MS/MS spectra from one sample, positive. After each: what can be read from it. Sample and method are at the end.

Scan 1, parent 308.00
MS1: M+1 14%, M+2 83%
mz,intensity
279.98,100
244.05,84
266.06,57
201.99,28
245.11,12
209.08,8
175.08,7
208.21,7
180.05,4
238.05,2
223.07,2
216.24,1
Reads as inorganic or metal-containing ion. This scan alone may not settle the call. RT = 3345 s CE 35.

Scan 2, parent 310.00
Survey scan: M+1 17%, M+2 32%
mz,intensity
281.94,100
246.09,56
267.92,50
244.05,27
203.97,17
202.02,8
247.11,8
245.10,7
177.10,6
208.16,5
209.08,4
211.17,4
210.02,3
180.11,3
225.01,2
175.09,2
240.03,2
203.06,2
Reads as inorganic or metal-containing ion. This scan alone may not settle the call. RT = 3332 s CE 35.

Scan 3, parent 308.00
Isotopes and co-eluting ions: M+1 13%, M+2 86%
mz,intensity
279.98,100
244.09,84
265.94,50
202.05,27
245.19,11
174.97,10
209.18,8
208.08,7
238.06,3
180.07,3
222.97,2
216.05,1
Reads as inorganic or metal-containing ion. This scan alone may not settle the call. RT = 3339 s CE 35.

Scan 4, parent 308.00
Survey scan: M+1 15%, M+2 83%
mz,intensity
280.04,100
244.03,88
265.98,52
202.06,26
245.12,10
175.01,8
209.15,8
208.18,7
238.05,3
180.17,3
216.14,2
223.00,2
Reads as inorganic or metal-containing ion. This scan alone may not settle the call. RT = 3340 s CE 35.

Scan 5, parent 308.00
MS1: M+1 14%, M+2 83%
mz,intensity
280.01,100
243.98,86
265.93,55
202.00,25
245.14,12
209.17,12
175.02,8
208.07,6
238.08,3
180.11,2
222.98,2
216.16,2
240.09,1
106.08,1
Reads as inorganic or metal-containing ion. This scan alone may not settle the call. RT = 3343 s CE 35.

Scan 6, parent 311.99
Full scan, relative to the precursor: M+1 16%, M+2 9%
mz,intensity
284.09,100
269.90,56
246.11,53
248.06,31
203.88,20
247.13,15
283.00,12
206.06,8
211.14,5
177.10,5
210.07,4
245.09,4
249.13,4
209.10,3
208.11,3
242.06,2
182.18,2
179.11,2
Reads as inorganic or metal-containing ion. This scan alone may not settle the call. RT = 3329 s CE 35.

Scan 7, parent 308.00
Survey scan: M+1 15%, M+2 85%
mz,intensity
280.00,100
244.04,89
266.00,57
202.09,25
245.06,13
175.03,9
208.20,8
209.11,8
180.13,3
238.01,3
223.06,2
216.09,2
Reads as inorganic or metal-containing ion. This scan alone may not settle the call. RT = 3334 s CE 35.

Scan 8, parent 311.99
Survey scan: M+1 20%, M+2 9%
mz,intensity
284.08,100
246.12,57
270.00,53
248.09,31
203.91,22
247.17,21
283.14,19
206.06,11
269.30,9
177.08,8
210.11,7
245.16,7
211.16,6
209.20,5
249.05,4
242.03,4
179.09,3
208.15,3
Reads as inorganic or metal-containing ion. This scan alone may not settle the call. RT = 3333 s CE 35.

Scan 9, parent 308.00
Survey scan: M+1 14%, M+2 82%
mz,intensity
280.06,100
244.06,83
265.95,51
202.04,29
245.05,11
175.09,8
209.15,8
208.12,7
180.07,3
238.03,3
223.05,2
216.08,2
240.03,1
Reads as inorganic or metal-containing ion. This scan alone may not settle the call. RT = 3342 s CE 35.

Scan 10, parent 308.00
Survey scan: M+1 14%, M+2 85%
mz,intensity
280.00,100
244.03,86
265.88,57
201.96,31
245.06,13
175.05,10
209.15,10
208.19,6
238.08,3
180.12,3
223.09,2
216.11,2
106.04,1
Reads as inorganic or metal-containing ion. This scan alone may not settle the call. RT = 3331 s CE 35.

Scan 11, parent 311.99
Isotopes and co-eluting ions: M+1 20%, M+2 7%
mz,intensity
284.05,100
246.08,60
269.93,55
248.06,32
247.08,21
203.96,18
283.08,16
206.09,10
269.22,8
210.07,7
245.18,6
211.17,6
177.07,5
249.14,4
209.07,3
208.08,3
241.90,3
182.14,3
Reads as inorganic or metal-containing ion. This scan alone may not settle the call. RT = 3330 s CE 35.

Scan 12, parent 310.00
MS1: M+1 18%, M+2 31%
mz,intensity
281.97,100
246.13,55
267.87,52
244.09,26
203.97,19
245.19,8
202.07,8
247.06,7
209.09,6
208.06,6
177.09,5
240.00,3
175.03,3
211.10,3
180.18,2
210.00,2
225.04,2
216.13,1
Reads as inorganic or metal-containing ion. This scan alone may not settle the call. RT = 3342 s CE 35.

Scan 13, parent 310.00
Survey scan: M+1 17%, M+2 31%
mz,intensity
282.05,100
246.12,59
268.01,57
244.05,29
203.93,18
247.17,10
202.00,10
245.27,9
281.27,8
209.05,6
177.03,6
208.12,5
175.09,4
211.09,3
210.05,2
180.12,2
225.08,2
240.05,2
Reads as inorganic or metal-containing ion. This scan alone may not settle the call. RT = 3343 s CE 35.

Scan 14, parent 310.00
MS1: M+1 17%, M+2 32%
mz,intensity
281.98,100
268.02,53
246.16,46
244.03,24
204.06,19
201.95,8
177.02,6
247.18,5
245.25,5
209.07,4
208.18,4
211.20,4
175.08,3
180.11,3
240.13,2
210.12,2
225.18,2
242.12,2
Reads as inorganic or metal-containing ion. This scan alone may not settle the call. RT = 3333 s CE 35.

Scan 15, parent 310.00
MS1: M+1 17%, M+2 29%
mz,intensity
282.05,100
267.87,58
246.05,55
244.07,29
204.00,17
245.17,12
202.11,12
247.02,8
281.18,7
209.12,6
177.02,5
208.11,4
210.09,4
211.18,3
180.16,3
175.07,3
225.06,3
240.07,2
Reads as inorganic or metal-containing ion. This scan alone may not settle the call. RT = 3336 s CE 35.

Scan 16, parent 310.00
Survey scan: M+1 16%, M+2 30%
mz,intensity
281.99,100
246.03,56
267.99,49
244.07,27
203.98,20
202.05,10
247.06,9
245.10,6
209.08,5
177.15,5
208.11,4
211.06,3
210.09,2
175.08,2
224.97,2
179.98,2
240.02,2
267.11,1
Reads as inorganic or metal-containing ion. This scan alone may not settle the call. RT = 3328 s CE 35.

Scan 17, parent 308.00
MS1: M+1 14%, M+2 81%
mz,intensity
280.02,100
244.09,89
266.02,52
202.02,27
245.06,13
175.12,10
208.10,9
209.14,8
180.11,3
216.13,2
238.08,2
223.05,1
Reads as inorganic or metal-containing ion. This scan alone may not settle the call. RT = 3333 s CE 35.

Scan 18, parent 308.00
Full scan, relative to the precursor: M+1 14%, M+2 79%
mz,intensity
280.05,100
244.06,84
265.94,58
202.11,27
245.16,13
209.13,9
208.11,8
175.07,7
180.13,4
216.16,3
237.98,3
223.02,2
Reads as inorganic or metal-containing ion. This scan alone may not settle the call. RT = 3330 s CE 35.

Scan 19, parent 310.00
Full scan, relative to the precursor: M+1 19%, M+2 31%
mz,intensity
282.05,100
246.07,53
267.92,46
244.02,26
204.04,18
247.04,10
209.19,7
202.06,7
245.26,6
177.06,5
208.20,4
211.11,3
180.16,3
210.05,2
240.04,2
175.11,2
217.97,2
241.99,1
Reads as inorganic or metal-containing ion. This scan alone may not settle the call. RT = 3335 s CE 35.

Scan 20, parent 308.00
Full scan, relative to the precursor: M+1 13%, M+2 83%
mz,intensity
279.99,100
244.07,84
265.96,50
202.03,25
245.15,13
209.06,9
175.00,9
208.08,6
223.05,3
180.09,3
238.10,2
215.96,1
Reads as inorganic or metal-containing ion. This scan alone may not settle the call. RT = 3336 s CE 35.

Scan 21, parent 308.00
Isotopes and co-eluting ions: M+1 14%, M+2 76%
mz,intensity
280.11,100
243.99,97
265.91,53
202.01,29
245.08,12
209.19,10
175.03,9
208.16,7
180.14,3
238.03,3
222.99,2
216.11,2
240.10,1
Reads as inorganic or metal-containing ion. This scan alone may not settle the call. RT = 3337 s CE 35.

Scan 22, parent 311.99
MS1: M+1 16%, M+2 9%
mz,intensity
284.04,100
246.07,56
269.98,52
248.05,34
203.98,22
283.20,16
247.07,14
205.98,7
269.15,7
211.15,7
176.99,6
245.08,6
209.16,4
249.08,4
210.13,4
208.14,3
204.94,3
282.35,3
Reads as inorganic or metal-containing ion. This scan alone may not settle the call. RT = 3332 s CE 35.

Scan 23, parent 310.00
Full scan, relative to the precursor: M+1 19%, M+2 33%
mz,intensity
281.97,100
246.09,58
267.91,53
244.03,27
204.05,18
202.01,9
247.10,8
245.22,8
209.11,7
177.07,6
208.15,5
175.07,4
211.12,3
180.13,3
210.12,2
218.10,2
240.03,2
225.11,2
Reads as inorganic or metal-containing ion. This scan alone may not settle the call. RT = 3337 s CE 35.

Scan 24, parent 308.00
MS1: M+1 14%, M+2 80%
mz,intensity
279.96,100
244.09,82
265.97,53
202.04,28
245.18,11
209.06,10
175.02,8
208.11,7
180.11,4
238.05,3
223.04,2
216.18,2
Reads as inorganic or metal-containing ion. RT = 3328 s CE 35.

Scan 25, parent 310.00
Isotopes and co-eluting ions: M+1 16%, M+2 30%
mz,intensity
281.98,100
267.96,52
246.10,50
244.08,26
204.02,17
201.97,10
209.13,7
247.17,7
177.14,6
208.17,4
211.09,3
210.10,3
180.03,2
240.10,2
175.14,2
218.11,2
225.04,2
Reads as inorganic or metal-containing ion. This scan alone may not settle the call. RT = 3339 s CE 35.

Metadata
Study organism: Brassica oleracea var. capitata
Acquired on: LTQ-FT (Thermo Fisher Scientific)
Sample: tissue: leaf; cultivar: Satsukiou; organism: Brassica oleracea var. capitata
Title: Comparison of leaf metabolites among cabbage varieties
